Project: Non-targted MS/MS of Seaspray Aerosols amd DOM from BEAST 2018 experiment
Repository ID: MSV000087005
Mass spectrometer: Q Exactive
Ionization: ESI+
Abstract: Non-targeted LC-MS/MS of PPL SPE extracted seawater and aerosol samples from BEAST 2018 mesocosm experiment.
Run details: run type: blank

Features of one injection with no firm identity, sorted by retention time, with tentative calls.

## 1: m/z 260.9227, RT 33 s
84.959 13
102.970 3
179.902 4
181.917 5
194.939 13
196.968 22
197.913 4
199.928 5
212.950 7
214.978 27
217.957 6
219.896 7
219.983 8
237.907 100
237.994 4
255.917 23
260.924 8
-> Reads as inorganic or metal-containing ion. (p = 0.80)

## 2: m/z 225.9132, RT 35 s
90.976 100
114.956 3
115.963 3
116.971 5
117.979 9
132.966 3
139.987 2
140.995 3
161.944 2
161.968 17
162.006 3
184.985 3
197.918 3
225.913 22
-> Reads as inorganic or metal-containing ion. (p = 0.80)

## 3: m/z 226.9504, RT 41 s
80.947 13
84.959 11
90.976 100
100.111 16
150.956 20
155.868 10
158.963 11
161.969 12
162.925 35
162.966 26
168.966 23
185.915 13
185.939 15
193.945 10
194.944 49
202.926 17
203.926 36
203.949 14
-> Reads as inorganic or metal-containing ion. (p = 0.65)

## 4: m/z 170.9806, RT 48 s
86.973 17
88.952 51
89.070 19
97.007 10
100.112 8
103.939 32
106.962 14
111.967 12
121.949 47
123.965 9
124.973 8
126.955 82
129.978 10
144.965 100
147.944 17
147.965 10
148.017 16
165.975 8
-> Reads as inorganic or metal-containing ion. (p = 0.80)

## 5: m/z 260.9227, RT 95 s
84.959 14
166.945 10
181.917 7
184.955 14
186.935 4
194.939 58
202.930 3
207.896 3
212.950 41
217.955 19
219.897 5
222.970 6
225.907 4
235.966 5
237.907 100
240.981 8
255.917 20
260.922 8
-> Reads as inorganic or metal-containing ion. (p = 0.80)

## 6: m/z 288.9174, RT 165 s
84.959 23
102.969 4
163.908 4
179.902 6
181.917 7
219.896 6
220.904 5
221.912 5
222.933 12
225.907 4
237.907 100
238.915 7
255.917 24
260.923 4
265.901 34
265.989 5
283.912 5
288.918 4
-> Reads as inorganic or metal-containing ion. (p = 0.80)

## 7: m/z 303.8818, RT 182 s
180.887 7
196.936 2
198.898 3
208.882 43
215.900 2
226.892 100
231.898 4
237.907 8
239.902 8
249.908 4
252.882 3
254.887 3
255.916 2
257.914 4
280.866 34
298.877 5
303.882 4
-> Reads as inorganic or metal-containing ion. (p = 0.80)

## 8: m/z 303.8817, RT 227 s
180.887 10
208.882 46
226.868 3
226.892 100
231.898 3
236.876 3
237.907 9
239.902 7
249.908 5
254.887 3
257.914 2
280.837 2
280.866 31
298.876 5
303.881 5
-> Reads as inorganic or metal-containing ion. (p = 0.80)

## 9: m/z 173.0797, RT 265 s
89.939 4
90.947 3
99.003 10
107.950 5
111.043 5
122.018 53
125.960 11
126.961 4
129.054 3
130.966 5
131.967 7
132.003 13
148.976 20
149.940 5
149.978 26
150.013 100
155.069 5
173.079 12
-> Ion formula C8H13O4+; adduct and structure open. A better scan would help confirm this. Much of the strong signal is not assigned to this ion.

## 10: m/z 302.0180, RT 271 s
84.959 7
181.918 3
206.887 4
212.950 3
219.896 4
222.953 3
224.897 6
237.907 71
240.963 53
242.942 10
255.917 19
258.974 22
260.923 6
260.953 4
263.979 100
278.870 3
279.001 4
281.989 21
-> Reads as inorganic or metal-containing ion. (p = 0.80)

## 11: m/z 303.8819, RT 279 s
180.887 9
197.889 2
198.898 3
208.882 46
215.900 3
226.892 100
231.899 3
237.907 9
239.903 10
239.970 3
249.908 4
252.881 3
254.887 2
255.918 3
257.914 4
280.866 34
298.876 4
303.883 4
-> Reads as inorganic or metal-containing ion. (p = 0.80)

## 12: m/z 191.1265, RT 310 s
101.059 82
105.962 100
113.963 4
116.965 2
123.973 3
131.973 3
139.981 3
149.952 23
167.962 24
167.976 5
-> Ion formula probably C9H19O4+. Much of the strong signal is not assigned to this ion.

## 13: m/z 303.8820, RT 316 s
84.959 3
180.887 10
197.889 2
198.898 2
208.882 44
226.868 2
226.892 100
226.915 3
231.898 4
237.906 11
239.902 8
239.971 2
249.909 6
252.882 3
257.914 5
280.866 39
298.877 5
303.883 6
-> Reads as inorganic or metal-containing ion. (p = 0.80)

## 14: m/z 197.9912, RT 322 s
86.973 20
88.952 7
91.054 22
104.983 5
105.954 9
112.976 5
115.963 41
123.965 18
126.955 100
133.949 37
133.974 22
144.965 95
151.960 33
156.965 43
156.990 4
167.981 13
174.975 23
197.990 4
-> Reads as inorganic or metal-containing ion. (p = 0.80)

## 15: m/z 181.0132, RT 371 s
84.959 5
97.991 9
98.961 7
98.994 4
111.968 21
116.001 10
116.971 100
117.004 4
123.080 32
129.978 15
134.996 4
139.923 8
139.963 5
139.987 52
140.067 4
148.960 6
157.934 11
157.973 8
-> Reads as inorganic or metal-containing ion. (p = 0.80)

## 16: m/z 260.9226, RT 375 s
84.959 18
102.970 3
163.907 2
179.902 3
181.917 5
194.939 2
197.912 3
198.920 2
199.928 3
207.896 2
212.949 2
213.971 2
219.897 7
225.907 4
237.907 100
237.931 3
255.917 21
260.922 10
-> Reads as inorganic or metal-containing ion. (p = 0.80)

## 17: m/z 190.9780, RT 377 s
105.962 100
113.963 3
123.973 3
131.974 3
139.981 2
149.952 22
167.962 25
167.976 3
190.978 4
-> Reads as inorganic or metal-containing ion. (p = 0.80)

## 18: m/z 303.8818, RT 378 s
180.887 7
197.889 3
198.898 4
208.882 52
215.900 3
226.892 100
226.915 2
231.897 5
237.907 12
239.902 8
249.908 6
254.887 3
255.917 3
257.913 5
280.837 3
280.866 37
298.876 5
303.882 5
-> Reads as inorganic or metal-containing ion. (p = 0.80)

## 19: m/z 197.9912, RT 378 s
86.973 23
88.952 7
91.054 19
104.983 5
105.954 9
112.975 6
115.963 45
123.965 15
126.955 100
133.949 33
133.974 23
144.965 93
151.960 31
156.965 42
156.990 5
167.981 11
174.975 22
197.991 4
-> Reads as inorganic or metal-containing ion. (p = 0.80)

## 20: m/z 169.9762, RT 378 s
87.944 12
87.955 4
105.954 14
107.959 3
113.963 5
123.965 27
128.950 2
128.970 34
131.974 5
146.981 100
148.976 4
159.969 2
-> Reads as inorganic or metal-containing ion. (p = 0.80)

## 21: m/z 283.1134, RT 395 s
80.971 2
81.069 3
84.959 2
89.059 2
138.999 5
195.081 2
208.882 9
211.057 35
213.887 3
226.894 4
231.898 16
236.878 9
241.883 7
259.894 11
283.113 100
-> Ion formula probably C12H20NaO6+.

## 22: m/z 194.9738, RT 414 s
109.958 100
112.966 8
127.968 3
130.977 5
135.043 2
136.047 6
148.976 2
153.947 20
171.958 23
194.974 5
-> Reads as inorganic or metal-containing ion. (p = 0.80)

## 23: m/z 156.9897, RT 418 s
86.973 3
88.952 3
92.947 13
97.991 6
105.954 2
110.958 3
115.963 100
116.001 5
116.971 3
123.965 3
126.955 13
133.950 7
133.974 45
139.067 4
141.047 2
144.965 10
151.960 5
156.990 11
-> Reads as inorganic or metal-containing ion. (p = 0.80)

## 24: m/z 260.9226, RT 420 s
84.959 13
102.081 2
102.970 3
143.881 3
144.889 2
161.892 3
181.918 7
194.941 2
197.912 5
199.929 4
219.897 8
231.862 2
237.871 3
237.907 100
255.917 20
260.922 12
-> Reads as inorganic or metal-containing ion. (p = 0.80)

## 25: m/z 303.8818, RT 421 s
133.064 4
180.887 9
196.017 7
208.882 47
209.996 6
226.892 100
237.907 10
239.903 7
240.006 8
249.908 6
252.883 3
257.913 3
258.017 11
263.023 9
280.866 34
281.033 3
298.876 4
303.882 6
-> Reads as inorganic or metal-containing ion. (p = 0.80)
